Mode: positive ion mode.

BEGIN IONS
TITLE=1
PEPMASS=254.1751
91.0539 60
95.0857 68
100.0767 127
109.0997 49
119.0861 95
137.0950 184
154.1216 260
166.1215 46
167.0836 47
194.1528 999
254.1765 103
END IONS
Neutral losses: C2H4O2 to 194.1528. Formula candidates: C14H24NO3+ (62% of fragment height). Top candidate: [M+H]+ of C14H23NO3. Assuming C14H24NO3+: peaks explained: 194.1528 C12H20NO+, 166.1215 C10H16NO+, 154.1216 C9H16NO+, 137.0950 C9H13O+, 119.0861 C9H11+, 95.0857 C7H11+, 91.0539 C7H7+. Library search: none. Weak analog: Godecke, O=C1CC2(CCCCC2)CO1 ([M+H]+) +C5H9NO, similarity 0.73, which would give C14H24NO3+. tR 4.5 min.

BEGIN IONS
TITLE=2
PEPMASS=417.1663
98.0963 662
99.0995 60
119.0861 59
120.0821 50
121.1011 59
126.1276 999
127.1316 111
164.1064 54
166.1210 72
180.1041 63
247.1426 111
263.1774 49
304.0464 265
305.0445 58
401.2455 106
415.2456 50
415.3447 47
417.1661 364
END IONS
C22H29N2O2S2+; most likely C22H28N2O2S2 as [M+H]+. No structure assigned. tR 4.5 min.
Chance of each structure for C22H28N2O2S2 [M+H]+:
- CN1CCCCC1CCCN1c2ccccc2Sc2ccc(S(C)(=O)=O)cc21 (in silico): 13%
- none of these: 87%
Peak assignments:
- 98.0963: C6H12N+
- 119.0861: C9H11+
- 121.1011: C9H13+
- 126.1276: C8H16N+
- 164.1064: C10H14NO+
- 180.1041: C7H18NO2S+
- 247.1426: C14H19N2O2+ (C8H10S2 lost)
- 304.0464: C15H14NO2S2+ (C7H15N lost)
- 417.1661: precursor

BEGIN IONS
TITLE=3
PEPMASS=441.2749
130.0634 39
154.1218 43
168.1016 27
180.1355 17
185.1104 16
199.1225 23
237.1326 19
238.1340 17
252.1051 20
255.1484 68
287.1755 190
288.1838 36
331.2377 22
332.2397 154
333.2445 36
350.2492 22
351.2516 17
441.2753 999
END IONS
No formula scored well. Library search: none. tR 4.6 min.

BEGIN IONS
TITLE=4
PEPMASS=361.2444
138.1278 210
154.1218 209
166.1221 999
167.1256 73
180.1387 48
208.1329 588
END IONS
Low-mass fragments fit 138.1278 C9H16N+. Formula candidates: C16H33N4O5+ (52% of fragment height). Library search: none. tR 4.5 min.

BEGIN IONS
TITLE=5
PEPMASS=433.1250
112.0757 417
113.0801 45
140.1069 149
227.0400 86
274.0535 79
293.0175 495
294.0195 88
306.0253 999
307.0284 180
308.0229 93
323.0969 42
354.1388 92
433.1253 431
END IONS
Tentatively CN1C(=O)CCCC1CCN1c2ccccc2S(=O)c2ccc(S(C)(=O)=O)cc21 or a related isomer (C21H24N2O4S2, [M+H]+). Likely class: Benzothiazines. tR 4.4 min.
Chance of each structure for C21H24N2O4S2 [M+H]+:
- CN1C(=O)CCCC1CCN1c2ccccc2S(=O)c2ccc(S(C)(=O)=O)cc21: 7%
- CN1C(=O)CCCC1CCN1c2ccc(O)cc2Sc2ccc(S(C)(=O)=O)cc21 (in silico): 5%
- none of these: 88%
Peak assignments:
- 112.0757: C6H10NO+
- 140.1069: C8H14NO+
- 227.0400: C7H15O4S2+
- 274.0535: C14H12NO3S+ (C7H13NOS lost)
- 293.0175: C13H11NO3S2+•
- 306.0253: C14H12NO3S2+ (C7H13NO lost)
- 433.1253: precursor

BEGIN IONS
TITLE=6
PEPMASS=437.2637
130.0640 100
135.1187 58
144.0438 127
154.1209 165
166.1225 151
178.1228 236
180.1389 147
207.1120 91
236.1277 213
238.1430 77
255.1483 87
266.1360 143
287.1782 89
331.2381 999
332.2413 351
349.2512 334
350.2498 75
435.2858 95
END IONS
Low-mass fragments fit 166.1225 C10H16NO+. No formula scored well. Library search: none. tR 4.6 min.

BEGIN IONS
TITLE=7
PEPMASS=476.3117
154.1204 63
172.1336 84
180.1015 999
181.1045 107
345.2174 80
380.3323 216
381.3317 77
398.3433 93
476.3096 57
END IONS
Ion formula probably C26H42N3O5+. tR 4.5 min.
Peak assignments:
- 172.1336: C9H18NO2+
- 180.1015: C10H14NO2+
- 345.2174: C20H29N2O3+ (C6H13NO2 lost)
- 476.3096: precursor

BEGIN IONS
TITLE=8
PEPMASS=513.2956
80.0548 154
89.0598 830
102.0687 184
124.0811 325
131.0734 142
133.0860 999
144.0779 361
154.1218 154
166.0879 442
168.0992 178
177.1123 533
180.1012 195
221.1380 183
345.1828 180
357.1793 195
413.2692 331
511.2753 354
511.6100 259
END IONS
Low-mass fragments fit 133.0860 C6H13O3+, 89.0598 C4H9O2+. Often a marker: 133.0860 (polyethylene glycol unit), 89.0598 (polyethylene glycol unit); isomers are possible. No formula scored well. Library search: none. tR 4.4 min.

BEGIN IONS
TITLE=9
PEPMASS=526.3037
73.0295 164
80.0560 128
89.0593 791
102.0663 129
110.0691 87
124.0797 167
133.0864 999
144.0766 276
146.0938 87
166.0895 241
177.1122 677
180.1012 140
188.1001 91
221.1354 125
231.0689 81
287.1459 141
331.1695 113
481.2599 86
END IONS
Low-mass fragments fit 144.0766 C5H10N3O2+, 133.0864 C6H13O3+, 89.0593 C4H9O2+. Often a marker: 133.0864 (polyethylene glycol unit), 89.0593 (polyethylene glycol unit); isomers are possible. No formula scored well. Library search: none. tR 4.4 min.

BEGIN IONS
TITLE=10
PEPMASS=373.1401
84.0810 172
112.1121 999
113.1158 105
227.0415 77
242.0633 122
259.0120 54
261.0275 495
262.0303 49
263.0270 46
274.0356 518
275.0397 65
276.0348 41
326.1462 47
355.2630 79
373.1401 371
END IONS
C20H25N2OS2+; most likely C20H24N2OS2 as [M+H]+. No structure assigned. Likely class: Benzothiazines. tR 4.4 min.
Chance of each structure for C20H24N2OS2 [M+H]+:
- 2-methylsulfinyl-10-(2-piperidin-2-ylethyl)phenothiazine, CS(=O)c1ccc2c(c1)N(CCC1CCCCN1)c1ccccc1S2: 12%
- CSc1ccc2c(c1)N(CCC1CCCCN1)c1c(O)cccc1S2 (in silico): 6%
- CSc1ccc2c(c1)N(CCC1CCCCN1)c1cc(O)ccc1S2 (in silico): 6%
- 2-methylsulfinyl-10-(2-piperidin-4-ylethyl)phenothiazine, CS(=O)c1ccc2c(c1)N(CCC1CCNCC1)c1ccccc1S2: 4%
- none of these: 72%
Peak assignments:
- 84.0810: C5H10N+
- 112.1121: C7H14N+
- 242.0633: C14H12NOS+ (C6H13NS lost)
- 261.0275: C13H11NOS2+•
- 274.0356: C14H12NOS2+ (C6H13N lost)
- 373.1401: precursor

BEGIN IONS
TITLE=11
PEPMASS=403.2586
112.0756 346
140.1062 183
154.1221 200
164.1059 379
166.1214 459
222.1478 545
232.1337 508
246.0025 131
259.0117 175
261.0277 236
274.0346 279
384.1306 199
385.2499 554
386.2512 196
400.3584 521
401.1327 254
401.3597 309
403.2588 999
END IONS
C23H35N2O4+; most likely C23H34N2O4 as [M+H]+. No structure assigned. tR 4.9 min.
Peak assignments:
- 112.0756: C6H10NO+
- 140.1062: C8H14NO+
- 154.1221: C9H16NO+
- 164.1059: C10H14NO+
- 166.1214: C10H16NO+
- 222.1478: C13H20NO2+ (C10H15NO2 lost)
- 232.1337: C14H18NO2+ (C9H17NO2 lost)
- 385.2499: C23H33N2O3+ (H2O lost)
- 403.2588: precursor

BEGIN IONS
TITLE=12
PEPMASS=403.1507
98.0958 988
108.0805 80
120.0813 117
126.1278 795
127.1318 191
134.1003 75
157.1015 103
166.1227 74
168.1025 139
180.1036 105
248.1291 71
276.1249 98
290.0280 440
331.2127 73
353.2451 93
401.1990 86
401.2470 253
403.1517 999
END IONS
Tentatively Sulforidazine, CN1CCCCC1CCN1c2ccccc2Sc2ccc(S(C)(=O)=O)cc21 (C21H26N2O2S2, [M+H]+). Likely class: Benzothiazines. tR 4.3 min.
Chance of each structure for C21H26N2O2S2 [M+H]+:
- Sulforidazine, CN1CCCCC1CCN1c2ccccc2Sc2ccc(S(C)(=O)=O)cc21: 58%
- CN1CCCCC1CCN1c2ccccc2Sc2cc(S(C)(=O)=O)ccc21: 4%
- CN1CCCCC1CCN1c2ccccc2S(=O)c2ccc(S(C)=O)cc21: 3%
- none of these: 35%
Peak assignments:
- 98.0958: C6H12N+
- 108.0805: C7H10N+
- 120.0813: C8H10N+
- 126.1278: C8H16N+
- 134.1003: C6H16NS+
- 157.1015: C12H13+
- 166.1227: C10H16NO+
- 168.1025: C9H14NO2+
- 403.1517: precursor

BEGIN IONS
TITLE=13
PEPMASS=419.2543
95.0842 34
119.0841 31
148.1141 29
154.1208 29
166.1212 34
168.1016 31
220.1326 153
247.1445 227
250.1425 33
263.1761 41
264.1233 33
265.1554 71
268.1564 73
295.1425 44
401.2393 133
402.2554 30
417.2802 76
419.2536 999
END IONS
No formula scored well. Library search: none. tR 4.5 min.

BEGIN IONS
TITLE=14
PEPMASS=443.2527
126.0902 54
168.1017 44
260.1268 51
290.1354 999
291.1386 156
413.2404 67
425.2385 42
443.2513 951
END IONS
Ion formula probably C23H36N2NaO5+. Another ion of the same compound would help confirm this. tR 4.7 min.
Peak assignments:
- 126.0902: C7H12NO+
- 168.1017: C9H14NO2+
- 260.1268: C15H18NO3+ (C8H18NNaO2 lost)
- 290.1354: C14H21NNaO4+ (C9H15NO lost)
- 413.2404: C22H34N2NaO4+ (CH2O lost)
- 425.2385: C23H34N2NaO4+ (H2O lost)
- 443.2513: precursor

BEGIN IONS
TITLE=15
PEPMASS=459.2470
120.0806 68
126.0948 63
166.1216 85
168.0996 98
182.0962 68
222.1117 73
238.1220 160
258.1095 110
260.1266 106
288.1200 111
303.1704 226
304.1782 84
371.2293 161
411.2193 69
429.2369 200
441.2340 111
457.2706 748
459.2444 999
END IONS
Neutral losses: CH2O to 429.2369. Low-mass fragments fit 120.0806 C8H10N+. No formula scored well. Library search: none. tR 4.6 min.

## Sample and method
Organism or sample type: Homo sapiens
Mass spectrometer: maXis
Preparation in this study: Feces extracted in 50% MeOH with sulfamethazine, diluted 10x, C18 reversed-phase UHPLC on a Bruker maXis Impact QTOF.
Sample: extract: 50% methanol; method: C18 RP-UHPLC, Bruker maXis Impact; treatment: with buffer; clinical group: HIV infection with opioid and methamphetamine addiction; material: feces
Project: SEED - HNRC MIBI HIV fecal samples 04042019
